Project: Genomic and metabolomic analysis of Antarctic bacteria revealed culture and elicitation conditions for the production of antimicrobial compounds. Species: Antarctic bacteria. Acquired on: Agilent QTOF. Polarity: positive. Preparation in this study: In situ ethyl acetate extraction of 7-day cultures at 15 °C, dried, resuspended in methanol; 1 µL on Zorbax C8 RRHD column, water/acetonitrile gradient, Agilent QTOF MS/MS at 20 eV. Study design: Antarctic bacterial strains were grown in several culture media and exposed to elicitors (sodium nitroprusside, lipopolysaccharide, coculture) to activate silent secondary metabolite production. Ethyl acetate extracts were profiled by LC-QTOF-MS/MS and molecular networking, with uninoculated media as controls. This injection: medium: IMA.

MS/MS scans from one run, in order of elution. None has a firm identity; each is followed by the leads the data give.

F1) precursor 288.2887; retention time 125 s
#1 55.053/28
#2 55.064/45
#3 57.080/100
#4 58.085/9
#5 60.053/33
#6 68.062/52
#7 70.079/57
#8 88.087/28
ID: The ion is C17H38NO2+. This scan alone may not settle the call. Some main peaks are unassigned, so the spectrum may be mixed.

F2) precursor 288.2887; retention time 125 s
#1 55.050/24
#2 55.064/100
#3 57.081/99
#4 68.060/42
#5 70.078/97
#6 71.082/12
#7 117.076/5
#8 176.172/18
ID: Ion formula probably C17H38NO2+. This scan alone may not settle the call. Some main peaks are unassigned, so the spectrum may be mixed.

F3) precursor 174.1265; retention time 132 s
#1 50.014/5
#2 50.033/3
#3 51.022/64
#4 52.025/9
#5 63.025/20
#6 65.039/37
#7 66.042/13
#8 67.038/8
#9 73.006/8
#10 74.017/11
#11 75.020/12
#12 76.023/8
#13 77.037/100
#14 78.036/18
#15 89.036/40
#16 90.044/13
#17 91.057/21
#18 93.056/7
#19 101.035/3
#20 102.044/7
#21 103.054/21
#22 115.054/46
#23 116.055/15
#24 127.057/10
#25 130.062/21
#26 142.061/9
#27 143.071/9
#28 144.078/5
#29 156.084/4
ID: The ion is C12H16N+. This scan alone may not settle the call.

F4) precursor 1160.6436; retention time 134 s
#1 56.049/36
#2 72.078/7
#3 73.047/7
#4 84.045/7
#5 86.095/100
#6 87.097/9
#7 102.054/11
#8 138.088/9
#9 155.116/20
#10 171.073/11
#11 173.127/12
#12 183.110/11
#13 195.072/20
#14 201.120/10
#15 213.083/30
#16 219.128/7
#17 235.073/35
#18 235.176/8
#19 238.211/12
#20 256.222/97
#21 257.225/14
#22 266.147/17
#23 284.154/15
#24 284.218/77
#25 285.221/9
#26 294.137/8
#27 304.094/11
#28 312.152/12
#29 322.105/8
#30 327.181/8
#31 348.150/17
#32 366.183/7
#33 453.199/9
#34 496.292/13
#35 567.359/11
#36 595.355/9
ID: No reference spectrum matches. No confident formula. By mass alone: 102.054 C4H8NO2+, 86.095 C5H12N+, 84.045 C4H6NO+, 56.049 C3H6N+.

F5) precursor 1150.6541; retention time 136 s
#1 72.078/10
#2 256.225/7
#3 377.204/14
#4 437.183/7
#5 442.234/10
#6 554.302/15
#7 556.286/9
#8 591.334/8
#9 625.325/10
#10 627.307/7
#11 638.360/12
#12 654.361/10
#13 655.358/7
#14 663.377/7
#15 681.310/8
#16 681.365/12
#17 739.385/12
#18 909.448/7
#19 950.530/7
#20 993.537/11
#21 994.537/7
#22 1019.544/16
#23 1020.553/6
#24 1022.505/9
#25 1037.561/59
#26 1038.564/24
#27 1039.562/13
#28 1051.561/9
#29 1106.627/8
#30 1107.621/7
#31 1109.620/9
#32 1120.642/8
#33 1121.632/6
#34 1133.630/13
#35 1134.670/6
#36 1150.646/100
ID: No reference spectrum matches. No confident formula. Precursor loses NH3 to 1133.630, CH2O to 1120.642.

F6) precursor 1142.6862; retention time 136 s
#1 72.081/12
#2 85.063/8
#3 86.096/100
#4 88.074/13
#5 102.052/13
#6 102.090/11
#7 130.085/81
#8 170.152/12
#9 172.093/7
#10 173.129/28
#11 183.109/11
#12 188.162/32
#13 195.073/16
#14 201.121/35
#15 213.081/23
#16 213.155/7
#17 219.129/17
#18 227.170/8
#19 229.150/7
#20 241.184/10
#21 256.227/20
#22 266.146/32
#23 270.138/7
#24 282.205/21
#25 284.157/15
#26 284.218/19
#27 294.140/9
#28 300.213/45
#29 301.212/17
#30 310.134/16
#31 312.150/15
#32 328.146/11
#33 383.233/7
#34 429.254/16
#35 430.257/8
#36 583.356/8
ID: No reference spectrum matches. No confident formula. By mass alone: 88.074 C4H10NO+, 86.096 C5H12N+, 72.081 C4H10N+.

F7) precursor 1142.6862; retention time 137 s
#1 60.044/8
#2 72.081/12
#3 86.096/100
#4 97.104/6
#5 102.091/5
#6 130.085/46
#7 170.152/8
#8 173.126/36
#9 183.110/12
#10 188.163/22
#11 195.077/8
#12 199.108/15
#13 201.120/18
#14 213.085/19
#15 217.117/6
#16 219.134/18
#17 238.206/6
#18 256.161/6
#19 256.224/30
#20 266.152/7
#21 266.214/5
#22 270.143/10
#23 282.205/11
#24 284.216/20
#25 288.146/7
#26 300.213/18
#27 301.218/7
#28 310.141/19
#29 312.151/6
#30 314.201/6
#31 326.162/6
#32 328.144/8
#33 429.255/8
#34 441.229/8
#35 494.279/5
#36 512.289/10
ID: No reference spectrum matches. No confident formula. By mass alone: 86.096 C5H12N+, 72.081 C4H10N+, 60.044 C2H6NO+.

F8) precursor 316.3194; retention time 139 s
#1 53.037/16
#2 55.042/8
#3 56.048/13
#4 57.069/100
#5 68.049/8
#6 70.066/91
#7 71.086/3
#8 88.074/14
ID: Fragments: 88.074 C4H10NO+, 70.066 C4H8N+, 57.069 C4H9+. [M+H]+ of C19H41NO2; a weak lead is 2-[2-hydroxyethyl(pentadecyl)amino]ethanol, CCCCCCCCCCCCCCCN(CCO)CCO or something close to it.
Chance of each structure for C19H41NO2 [M+H]+: 2-[2-hydroxyethyl(pentadecyl)amino]ethanol, CCCCCCCCCCCCCCCN(CCO)CCO: 0.55; other: 0.45

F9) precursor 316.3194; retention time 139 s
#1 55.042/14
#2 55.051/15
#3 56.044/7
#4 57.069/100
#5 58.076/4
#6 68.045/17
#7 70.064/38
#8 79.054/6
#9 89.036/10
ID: Main product ions: 70.064 C4H8N+, 57.069 C4H9+. [M+H]+ of C19H41NO2; a weak lead is 2-[2-hydroxyethyl(pentadecyl)amino]ethanol, CCCCCCCCCCCCCCCN(CCO)CCO or something close to it. Likely class: Organonitrogen compounds.
Chance of each structure for C19H41NO2 [M+H]+: 2-[2-hydroxyethyl(pentadecyl)amino]ethanol, CCCCCCCCCCCCCCCN(CCO)CCO: 0.55; other: 0.45

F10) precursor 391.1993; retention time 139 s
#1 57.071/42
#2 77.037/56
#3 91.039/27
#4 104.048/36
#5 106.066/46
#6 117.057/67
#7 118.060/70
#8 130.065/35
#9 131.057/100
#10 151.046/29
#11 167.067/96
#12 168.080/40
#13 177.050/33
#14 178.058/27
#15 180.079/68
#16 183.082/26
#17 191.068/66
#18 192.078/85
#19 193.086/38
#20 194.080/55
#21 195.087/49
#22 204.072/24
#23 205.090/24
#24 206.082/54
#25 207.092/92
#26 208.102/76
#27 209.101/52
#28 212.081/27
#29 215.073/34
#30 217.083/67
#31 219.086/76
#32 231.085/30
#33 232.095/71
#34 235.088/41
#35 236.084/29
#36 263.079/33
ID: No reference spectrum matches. No confident formula. By mass alone: 130.065 C9H8N+, 106.066 C7H8N+.

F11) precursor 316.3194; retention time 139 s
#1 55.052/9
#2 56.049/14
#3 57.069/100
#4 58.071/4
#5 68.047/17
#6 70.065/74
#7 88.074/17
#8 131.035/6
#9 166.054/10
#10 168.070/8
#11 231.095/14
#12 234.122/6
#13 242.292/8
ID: Likely formula C19H41NO2 ([M+H]+, ion C19H42NO2+). This scan alone may not settle the call.

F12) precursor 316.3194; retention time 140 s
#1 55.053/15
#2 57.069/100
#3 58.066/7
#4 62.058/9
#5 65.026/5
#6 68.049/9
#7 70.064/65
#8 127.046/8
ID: Fragment formulas: 70.064 C4H8N+, 68.049 C4H6N+, 57.069 C4H9+, 55.053 C4H7+. [M+H]+ of C19H41NO2; a weak lead is 2-[2-hydroxyethyl(pentadecyl)amino]ethanol, CCCCCCCCCCCCCCCN(CCO)CCO or something close to it. Likely class: Organonitrogen compounds.
Chance of each structure for C19H41NO2 [M+H]+: 2-[2-hydroxyethyl(pentadecyl)amino]ethanol, CCCCCCCCCCCCCCCN(CCO)CCO: 0.55; other: 0.45

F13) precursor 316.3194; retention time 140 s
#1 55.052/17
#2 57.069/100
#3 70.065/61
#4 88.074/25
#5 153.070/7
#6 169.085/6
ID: Peaks explained: 88.074 C4H10NO+, 70.065 C4H8N+, 57.069 C4H9+. [M+H]+ of C19H41NO2; a weak lead is 2-[2-hydroxyethyl(pentadecyl)amino]ethanol, CCCCCCCCCCCCCCCN(CCO)CCO or something close to it.
Chance of each structure for C19H41NO2 [M+H]+: 2-[2-hydroxyethyl(pentadecyl)amino]ethanol, CCCCCCCCCCCCCCCN(CCO)CCO: 0.55; other: 0.45

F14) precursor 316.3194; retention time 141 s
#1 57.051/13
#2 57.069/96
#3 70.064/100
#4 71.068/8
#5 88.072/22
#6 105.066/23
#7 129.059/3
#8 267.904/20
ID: [M+H]+ of C19H41NO2; a weak lead is 2-[2-hydroxyethyl(pentadecyl)amino]ethanol, CCCCCCCCCCCCCCCN(CCO)CCO or something close to it. Likely class: Organonitrogen compounds. This scan alone may not settle the call.
Chance of each structure for C19H41NO2 [M+H]+: 2-[2-hydroxyethyl(pentadecyl)amino]ethanol, CCCCCCCCCCCCCCCN(CCO)CCO: 0.51; other: 0.49

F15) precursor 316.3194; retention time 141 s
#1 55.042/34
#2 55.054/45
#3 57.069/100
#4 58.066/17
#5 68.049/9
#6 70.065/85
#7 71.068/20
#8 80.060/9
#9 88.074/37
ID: [M+H]+ of C19H41NO2; a weak lead is 2-[2-hydroxyethyl(pentadecyl)amino]ethanol, CCCCCCCCCCCCCCCN(CCO)CCO or something close to it. Likely class: Organonitrogen compounds.
Chance of each structure for C19H41NO2 [M+H]+: 2-[2-hydroxyethyl(pentadecyl)amino]ethanol, CCCCCCCCCCCCCCCN(CCO)CCO: 0.54; other: 0.46
